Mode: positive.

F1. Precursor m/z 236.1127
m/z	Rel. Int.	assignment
70.0655	59	C4H8N+
72.0811	65	C4H10N+
84.0446	34	C4H6NO+
84.0810	87	C5H10N+
86.0966	61	C5H12N+
126.0553	38	C6H8NO2+
144.0658	42	C6H10NO3+ loss of C3H8O3
165.1025	35
190.0897	47
194.0486	77
200.0923	48	C9H14NO4+ loss of 2 H2O
218.1025	100	C9H16NO5+ loss of H2O
218.1387	64
236.1121	50	C9H18NO6+ (precursor)
Best ion formula, uncertain: C9H18NO6+. Retention 19 s.

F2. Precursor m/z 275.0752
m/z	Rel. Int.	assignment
70.0655	4
72.0811	4
86.0966	8
88.0394	3
131.0818	4
132.1022	4
138.0554	9	C7H8NO2+
143.1182	8
159.0279	100	C5H4N4NaO+
160.0312	5
212.1284	4
230.1388	12
258.1337	13
275.0752	4	C10H12N4NaO4+ (precursor)
[M+Na]+ of C10H12N4O4, probably Deoxyinosine, O=c1[nH]cnc2c1ncn2C1CC(O)C(CO)O1. Likely class: Purine nucleosides. Retention 25 s.
Structure candidates for C10H12N4O4 [M+Na]+, most likely first: Deoxyinosine, O=c1[nH]cnc2c1ncn2C1CC(O)C(CO)O1, p=70%; none of these, p=30%

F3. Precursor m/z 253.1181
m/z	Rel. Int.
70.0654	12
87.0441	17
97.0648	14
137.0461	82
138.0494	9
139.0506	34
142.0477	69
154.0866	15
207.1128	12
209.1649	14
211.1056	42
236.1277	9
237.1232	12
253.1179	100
The ion is C12H17N2O4+. This scan alone may not settle the call. Retention 34 s.

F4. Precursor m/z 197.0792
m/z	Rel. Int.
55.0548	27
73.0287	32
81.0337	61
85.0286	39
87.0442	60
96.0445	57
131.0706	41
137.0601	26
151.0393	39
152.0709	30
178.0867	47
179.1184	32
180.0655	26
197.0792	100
Small ions: 152.0709 C8H10NO2+, 131.0706 C6H11O3+, 87.0442 C4H7O2+, 85.0286 C4H5O2+, 81.0337 C5H5O+, 73.0287 C3H5O2+, 55.0548 C4H7+. Retention 30 s.

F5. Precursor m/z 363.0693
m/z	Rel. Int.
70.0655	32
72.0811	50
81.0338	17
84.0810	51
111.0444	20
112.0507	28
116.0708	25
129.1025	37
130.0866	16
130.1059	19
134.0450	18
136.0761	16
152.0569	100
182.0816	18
Small ions: 136.0761 C8H10NO+, 130.0866 C6H12NO2+, 129.1025 C6H13N2O+, 116.0708 C5H10NO2+, 112.0507 C4H6N3O+, 111.0444 C6H7O2+, 84.0810 C5H10N+, 81.0338 C5H5O+, 72.0811 C4H10N+, 70.0655 C4H8N+. Often a marker: 136.0761 (tyrosine immonium), 84.0810 (lysine or pipecolate immonium), 70.0655 (proline immonium); isomers are possible. Retention 20 s.

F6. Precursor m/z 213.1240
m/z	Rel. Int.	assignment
70.0655	100	C4H8N+
84.0809	11	C5H10N+
87.0442	10	C4H7O2+
110.0715	9
111.0442	13	C6H7O2+
116.0708	32	C5H10NO2+ loss of C5H7NO
126.0554	7	C6H8NO2+ loss of C4H9NO
130.1230	8	C7H16NO+ loss of C3HNO2
152.0709	8	C8H10NO2+ loss of C2H7NO
167.1181	8	C9H15N2O+ loss of CH2O2
169.0973	9	C8H13N2O2+ loss of C2H4O
195.1133	15	C10H15N2O2+ loss of H2O
196.1336	9
213.1237	88	C10H17N2O3+ (precursor)
[M+H]+ of C10H16N2O3; a weak lead is Pro-Pro, O=C(O)C1CCCN1C(=O)C1CCCN1 or something close to it. Likely class: Carboxylic acids and derivatives. Retention 20 s.
Structure candidates for C10H16N2O3 [M+H]+, most likely first: Pro-Pro, O=C(O)C1CCCN1C(=O)C1CCCN1, p=63%; 2-cyclopropyl-2-(pyrrolidine-2-carbonylamino)acetic acid, O=C(NC(C(=O)O)C1CC1)C1CCCN1, p=3%; none of these, p=34%

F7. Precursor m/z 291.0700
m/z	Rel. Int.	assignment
69.0339	28	C4H5O+
70.0655	22	C4H8N+
81.0337	15	C5H5O+
83.0494	17	C5H7O+
86.0966	18
99.0442	17	C5H7O2+
109.0286	21	C6H5O2+
111.0442	22	C6H7O2+
127.0392	22	C6H7O3+
129.0549	21	C6H9O3+
159.0278	41	C5H4N4NaO+
175.0020	54
175.0229	100	C5H4N4NaO2+
291.0702	21	C10H12N4NaO5+ (precursor)
Best ion formula, uncertain: C10H12N4NaO5+. Retention 28 s.

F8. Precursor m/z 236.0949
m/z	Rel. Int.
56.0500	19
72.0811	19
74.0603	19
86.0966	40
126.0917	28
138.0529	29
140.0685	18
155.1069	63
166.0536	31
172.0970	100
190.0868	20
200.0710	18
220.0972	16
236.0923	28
Ranked ion formulas (unconfirmed): C9H18NO4S+ (score 0.87, explains 73%). Top candidate: [M+H]+ of C9H17NO4S. Under C9H18NO4S+: fragment formulas: 172.0970 C8H14NO3+, 166.0536 C5H12NO3S+, 155.1069 C9H15O2+, 126.0917 C7H12NO+, 86.0966 C5H12N+, 74.0603 C3H8NO+, 72.0811 C4H10N+, 56.0500 C3H6N+. Retention 35 s.

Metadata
Species: Homo sapiens
Instrument: Q Exactive
Study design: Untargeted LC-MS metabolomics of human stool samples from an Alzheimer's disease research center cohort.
Material: stool
Study: U19 Stanford ADRC Samples
MassIVE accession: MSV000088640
